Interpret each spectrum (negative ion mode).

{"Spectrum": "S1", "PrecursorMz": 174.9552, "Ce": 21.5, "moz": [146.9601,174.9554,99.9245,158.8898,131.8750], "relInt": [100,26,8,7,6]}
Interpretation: Reads as inorganic or metal-containing ion. A better scan would help confirm this. Observed at 17.6 min.

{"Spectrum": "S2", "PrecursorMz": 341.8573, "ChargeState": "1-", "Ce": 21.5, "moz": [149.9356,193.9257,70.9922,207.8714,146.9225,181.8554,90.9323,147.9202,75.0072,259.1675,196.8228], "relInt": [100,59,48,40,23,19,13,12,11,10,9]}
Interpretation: Reads as inorganic or metal-containing ion. Observed at 17.6 min.

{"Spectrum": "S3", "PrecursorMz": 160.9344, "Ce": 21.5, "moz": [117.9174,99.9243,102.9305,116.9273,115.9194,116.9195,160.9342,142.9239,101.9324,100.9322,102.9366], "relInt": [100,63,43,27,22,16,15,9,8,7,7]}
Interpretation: Reads as inorganic or metal-containing ion. The spectrum may be mixed. Observed at 17.6 min.

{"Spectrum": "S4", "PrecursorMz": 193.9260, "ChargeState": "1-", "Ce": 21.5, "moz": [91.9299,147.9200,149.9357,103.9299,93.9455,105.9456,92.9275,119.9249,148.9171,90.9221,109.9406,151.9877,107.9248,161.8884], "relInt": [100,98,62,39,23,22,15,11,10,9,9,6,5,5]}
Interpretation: Reads as inorganic or metal-containing ion. Observed at 17.6 min.

{"Spectrum": "S5", "PrecursorMz": 369.2184, "ChargeState": "1-", "Ce": 21.5, "moz": [295.1819,71.0591,233.1661,155.1914,275.2823,339.2188,89.0224,57.0764,67.9272], "relInt": [100,73,72,19,16,14,13,13,12], "ion": ["C19H23N2O- loss of C3H6O2","","C14H21N2O-","","","","","",""]}
Interpretation: The ion is C22H29N2O3-. A better scan would help confirm this. Observed at 17.6 min.

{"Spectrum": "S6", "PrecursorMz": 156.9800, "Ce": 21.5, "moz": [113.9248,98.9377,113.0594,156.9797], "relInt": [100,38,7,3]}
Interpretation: Reads as inorganic or metal-containing ion. Observed at 17.6 min.

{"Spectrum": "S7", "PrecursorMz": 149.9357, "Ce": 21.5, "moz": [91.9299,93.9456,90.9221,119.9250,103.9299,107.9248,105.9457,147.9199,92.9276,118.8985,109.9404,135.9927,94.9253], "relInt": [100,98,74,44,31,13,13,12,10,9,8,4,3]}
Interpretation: Reads as inorganic or metal-containing ion. Observed at 17.6 min.

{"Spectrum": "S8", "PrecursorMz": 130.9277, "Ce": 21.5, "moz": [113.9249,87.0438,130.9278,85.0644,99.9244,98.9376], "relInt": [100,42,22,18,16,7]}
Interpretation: Reads as inorganic or metal-containing ion. Observed at 17.6 min.

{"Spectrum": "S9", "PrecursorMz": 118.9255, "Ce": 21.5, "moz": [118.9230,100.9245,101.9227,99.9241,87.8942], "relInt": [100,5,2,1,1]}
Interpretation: Reads as inorganic or metal-containing ion. Observed at 17.6 min.

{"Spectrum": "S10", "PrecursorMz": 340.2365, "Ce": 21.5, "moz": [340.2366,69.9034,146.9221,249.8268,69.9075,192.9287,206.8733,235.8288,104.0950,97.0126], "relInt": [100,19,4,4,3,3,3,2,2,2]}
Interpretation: The ion is C23H31O2-. The selected precursor is its M+1 isotope peak. Observed at 17.6 min.

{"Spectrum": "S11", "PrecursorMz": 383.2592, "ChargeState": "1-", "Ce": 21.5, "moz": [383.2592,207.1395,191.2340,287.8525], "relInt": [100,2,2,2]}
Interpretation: Best ion formula, uncertain: C25H35O3-. Observed at 17.6 min.

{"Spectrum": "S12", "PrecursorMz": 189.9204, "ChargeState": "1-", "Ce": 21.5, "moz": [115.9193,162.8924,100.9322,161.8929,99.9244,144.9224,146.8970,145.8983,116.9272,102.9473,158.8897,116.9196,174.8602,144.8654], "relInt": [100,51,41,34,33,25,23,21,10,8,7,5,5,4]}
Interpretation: Reads as inorganic or metal-containing ion. Observed at 17.7 min.

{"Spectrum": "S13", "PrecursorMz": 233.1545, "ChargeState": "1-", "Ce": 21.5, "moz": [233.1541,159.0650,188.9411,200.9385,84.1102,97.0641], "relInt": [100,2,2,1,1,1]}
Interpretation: Reads as inorganic or metal-containing ion. A better scan would help confirm this. Observed at 17.7 min.

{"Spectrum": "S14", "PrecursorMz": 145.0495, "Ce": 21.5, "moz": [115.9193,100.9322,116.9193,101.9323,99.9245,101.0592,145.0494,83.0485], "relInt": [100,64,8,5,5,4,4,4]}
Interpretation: Reads as inorganic or metal-containing ion. The spectrum may be mixed. Observed at 17.7 min.

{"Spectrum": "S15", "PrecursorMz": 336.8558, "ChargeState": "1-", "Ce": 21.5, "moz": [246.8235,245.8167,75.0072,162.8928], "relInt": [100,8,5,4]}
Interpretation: Reads as inorganic or metal-containing ion. Observed at 17.7 min.

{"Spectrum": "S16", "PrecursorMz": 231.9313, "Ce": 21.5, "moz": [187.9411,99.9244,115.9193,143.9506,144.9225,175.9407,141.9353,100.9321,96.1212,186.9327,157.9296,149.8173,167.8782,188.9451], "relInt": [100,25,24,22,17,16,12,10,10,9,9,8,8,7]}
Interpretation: Reads as inorganic or metal-containing ion. Observed at 17.7 min.

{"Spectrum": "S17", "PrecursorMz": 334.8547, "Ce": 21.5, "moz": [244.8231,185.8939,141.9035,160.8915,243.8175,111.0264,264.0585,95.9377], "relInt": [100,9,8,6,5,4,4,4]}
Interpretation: Reads as inorganic or metal-containing ion. Observed at 17.7 min.

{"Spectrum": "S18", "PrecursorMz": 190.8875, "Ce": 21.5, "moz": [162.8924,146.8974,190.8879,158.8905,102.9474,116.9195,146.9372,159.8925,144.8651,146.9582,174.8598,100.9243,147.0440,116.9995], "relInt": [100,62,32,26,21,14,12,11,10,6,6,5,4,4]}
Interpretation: Reads as inorganic or metal-containing ion. The spectrum may be mixed. Observed at 17.7 min.

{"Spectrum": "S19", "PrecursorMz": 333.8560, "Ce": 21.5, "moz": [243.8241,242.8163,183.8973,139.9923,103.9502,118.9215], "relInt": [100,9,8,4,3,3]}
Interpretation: Reads as inorganic or metal-containing ion. Observed at 17.7 min.

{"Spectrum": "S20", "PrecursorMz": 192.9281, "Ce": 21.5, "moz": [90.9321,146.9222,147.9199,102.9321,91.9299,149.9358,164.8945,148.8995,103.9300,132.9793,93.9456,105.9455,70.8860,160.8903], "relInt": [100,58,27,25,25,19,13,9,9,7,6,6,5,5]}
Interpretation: Reads as inorganic or metal-containing ion. Observed at 17.7 min.

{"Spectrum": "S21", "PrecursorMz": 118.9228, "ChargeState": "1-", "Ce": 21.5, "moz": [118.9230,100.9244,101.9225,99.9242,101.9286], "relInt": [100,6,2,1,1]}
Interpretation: Reads as inorganic or metal-containing ion. Observed at 17.7 min.

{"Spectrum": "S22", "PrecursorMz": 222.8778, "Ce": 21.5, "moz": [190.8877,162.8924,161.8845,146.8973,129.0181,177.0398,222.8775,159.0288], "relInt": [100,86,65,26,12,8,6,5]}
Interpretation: Reads as inorganic or metal-containing ion. Observed at 17.7 min.

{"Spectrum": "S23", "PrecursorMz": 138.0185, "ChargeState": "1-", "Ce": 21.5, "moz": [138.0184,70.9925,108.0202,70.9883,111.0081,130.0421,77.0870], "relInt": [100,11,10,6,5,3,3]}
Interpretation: Reads as inorganic or metal-containing ion. A better scan would help confirm this. Observed at 17.7 min.

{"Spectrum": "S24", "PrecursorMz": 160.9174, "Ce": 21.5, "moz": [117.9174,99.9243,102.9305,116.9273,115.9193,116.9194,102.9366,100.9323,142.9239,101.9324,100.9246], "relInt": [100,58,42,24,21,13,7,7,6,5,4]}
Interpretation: Reads as inorganic or metal-containing ion. The spectrum may be mixed. Observed at 17.7 min.

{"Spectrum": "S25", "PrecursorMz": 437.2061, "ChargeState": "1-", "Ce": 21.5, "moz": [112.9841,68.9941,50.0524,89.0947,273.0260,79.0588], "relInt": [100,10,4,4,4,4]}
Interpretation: Best ion formula, uncertain: C23H30N2NaO5-. Another ion of the same compound would help confirm this. Observed at 17.7 min.

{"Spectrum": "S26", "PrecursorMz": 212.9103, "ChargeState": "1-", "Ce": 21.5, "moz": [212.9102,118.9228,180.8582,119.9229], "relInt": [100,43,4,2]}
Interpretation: Reads as inorganic or metal-containing ion. Observed at 17.7 min.

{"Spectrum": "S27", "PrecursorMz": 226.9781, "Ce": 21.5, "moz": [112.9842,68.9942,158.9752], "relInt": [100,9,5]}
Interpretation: Reads as inorganic or metal-containing ion. Observed at 17.7 min.

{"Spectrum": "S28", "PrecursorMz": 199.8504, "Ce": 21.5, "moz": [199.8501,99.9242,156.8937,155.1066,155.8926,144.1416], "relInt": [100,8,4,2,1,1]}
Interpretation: Reads as inorganic or metal-containing ion. Observed at 17.7 min.

{"Spectrum": "S29", "PrecursorMz": 293.1757, "ChargeState": "1-", "Ce": 21.5, "moz": [236.1049,221.1542,293.1764,70.9010,220.1469,260.8781,70.9051,71.0124,112.9841,236.1290,159.0295,283.3389,120.9088], "relInt": [100,73,33,16,13,13,6,6,5,4,3,3,3], "ion": ["C13H16O4-•","C14H21O2- loss of C3H4O2","precursor","","C14H20O2-•","","","","","","","",""]}
Interpretation: C17H25O4-; most likely C17H26O4 as [M-H]-. No structure assigned. A better scan would help confirm this. Observed at 17.7 min.

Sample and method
Organism: Solanum lycopersicum
MS platform: Thermo Q Exactive Plus Orbitrap
Method: C30 reversed phase, negative mode
Treatment: control (no waterlogging)
Material: roots
Extract: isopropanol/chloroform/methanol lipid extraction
Strain: Moneymaker
Project: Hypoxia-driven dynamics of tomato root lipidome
